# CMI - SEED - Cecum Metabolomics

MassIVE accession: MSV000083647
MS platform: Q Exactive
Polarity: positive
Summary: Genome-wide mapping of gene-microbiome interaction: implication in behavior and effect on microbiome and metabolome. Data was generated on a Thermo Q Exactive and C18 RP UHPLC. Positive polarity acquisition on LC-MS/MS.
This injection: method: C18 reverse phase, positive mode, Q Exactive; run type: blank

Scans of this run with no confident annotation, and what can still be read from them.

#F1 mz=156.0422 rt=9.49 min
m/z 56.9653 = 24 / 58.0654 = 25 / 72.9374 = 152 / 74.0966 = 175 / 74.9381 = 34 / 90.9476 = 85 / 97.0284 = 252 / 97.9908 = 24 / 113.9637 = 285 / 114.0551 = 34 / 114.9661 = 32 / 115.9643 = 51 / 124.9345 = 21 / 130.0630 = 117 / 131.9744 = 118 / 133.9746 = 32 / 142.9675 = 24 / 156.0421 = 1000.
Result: Fragments with one fitting formula: 97.0284 C5H5O2+, 58.0654 C3H8N+.

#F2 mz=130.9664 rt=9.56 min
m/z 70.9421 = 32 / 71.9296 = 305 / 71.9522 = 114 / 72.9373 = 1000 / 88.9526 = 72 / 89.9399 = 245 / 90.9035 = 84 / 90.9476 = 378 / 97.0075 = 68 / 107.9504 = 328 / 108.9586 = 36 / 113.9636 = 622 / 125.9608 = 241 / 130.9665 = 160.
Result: Likely inorganic or metal-containing ion.

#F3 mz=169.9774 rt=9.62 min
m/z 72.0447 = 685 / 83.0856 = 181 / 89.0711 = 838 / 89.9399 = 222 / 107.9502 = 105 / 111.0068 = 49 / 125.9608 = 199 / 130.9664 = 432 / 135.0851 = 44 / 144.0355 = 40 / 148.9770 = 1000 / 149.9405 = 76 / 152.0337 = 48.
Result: Likely inorganic or metal-containing ion.

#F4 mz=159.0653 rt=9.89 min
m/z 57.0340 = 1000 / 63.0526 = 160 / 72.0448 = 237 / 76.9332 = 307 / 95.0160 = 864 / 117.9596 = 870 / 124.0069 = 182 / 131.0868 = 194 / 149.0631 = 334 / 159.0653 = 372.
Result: Likely inorganic or metal-containing ion. A better scan would help confirm this.

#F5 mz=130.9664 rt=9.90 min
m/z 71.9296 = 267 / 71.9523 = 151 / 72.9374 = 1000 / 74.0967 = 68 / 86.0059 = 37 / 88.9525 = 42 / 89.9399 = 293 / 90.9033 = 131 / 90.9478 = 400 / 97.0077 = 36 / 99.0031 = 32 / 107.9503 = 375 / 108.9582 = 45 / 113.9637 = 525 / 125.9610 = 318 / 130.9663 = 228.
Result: Likely inorganic or metal-containing ion.

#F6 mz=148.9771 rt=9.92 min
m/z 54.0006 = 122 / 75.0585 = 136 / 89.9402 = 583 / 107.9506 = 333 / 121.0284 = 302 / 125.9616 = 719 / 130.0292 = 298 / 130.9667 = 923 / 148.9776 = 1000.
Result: Likely inorganic or metal-containing ion.

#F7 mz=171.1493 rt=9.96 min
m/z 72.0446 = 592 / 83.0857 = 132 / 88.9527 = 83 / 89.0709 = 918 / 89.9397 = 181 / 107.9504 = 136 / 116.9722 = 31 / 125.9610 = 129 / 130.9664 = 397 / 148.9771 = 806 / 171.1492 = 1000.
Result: [M+H]+ of C9H18N2O; a weak lead is 3-Cyclohexyl-1,1-dimethylurea, CN(C)C(=O)NC1CCCCC1 or something close to it.

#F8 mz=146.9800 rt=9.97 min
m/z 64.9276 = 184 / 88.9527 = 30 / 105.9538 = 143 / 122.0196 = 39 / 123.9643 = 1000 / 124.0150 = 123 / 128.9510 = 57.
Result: Likely inorganic or metal-containing ion. A better scan would help confirm this.
